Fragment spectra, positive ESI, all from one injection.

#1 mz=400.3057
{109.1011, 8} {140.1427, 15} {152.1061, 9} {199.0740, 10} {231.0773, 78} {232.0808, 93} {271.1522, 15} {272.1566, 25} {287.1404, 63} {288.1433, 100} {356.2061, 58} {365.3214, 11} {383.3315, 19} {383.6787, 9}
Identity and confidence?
Ion formula probably C22H42NO5+. This scan alone may not settle the call. Some main peaks are unassigned, so the spectrum may be mixed. tR 15.4 min.

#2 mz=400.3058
{121.0647, 29}[C8H9O+] {133.0858, 18} {165.0908, 40}[C10H13O2+] {175.0149, 3} {177.1122, 6} {183.1007, 4}[C10H15O3+] {209.1168, 11}[C12H17O3+] {227.1264, 3} {231.0775, 54} {233.1895, 5} {271.1537, 100}[C14H23O5+] {277.2168, 6} {287.1406, 43} {355.2028, 14}
What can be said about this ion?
Likely Triton X-45(n=4), CC(C)(C)CC(C)(C)c1ccc(OCCOCCOCCOCCO)cc1 (C22H38O5, [M+NH4]+). tR 15.5 min.
Candidates for C22H38O5 [M+NH4]+, with the chance of each: 0.70 Triton X-45(n=4), CC(C)(C)CC(C)(C)c1ccc(OCCOCCOCCOCCO)cc1; 0.04 CCCCCC(C)(C)c1ccc(OCCOCCOCCOCCO)cc1; 0.26 none of these

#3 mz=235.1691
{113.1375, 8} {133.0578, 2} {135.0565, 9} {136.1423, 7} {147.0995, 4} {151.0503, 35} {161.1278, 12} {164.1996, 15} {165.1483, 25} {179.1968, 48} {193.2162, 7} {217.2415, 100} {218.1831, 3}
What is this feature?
The ion is C15H23O2+. This scan alone may not settle the call. Some main peaks are unassigned, so the spectrum may be mixed. tR 15.6 min.

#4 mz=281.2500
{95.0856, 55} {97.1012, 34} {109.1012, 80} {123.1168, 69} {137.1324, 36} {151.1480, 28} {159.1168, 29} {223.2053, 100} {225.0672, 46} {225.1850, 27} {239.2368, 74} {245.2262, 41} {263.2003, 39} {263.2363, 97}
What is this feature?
Not annotated. tR 15.7 min.

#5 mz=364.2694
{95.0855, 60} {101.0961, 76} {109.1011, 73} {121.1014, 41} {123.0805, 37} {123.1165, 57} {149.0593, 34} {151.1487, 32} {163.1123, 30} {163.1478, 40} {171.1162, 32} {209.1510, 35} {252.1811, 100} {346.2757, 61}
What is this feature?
Low-mass fragments fit 171.1162 C13H15+, 163.1478 C12H19+, 163.1123 C11H15O+, 151.1487 C11H19+, 123.1165 C9H15+, 121.1014 C9H13+, 109.1011 C8H13+, 95.0855 C7H11+. Candidate ion formulas, none certain: C18H38NO6+ (score 0.40, explains 85%). tR 15.7 min.

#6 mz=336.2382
{95.0853, 81}[C7H11+] {98.0964, 72} {109.1009, 51}[C8H13+] {116.1071, 100} {123.1165, 63}[C9H15+] {135.0804, 46}[C9H11O+] {137.1318, 48}[C10H17+] {138.1283, 53} {140.1432, 55} {149.0592, 38}[C9H9O2+] {150.0638, 44} {294.2811, 43} {318.2400, 74} {318.2765, 76}
What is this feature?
Ion formula probably C16H34NO6+. This spectrum alone may not be enough to confirm it. tR 15.7 min.

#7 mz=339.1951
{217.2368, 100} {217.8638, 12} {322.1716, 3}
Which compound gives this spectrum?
The ion is C22H27O3+. This scan alone may not settle the call. Some main peaks are unassigned, so the spectrum may be mixed. tR 15.8 min.

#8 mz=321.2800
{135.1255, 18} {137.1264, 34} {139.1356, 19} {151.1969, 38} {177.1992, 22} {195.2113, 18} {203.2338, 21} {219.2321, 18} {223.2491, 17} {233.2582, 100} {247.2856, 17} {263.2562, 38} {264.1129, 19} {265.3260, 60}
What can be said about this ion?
The ion is C21H37O2+. This scan alone may not settle the call. Some main peaks are unassigned, so the spectrum may be mixed. tR 15.9 min.

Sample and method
Sample origin: Homo sapiens
Instrument: LTQ Orbitrap Velos
Treatment: mock infection
Time: 12 h
Method: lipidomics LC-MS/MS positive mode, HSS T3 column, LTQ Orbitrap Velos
Material: primary human airway epithelial cells
Study: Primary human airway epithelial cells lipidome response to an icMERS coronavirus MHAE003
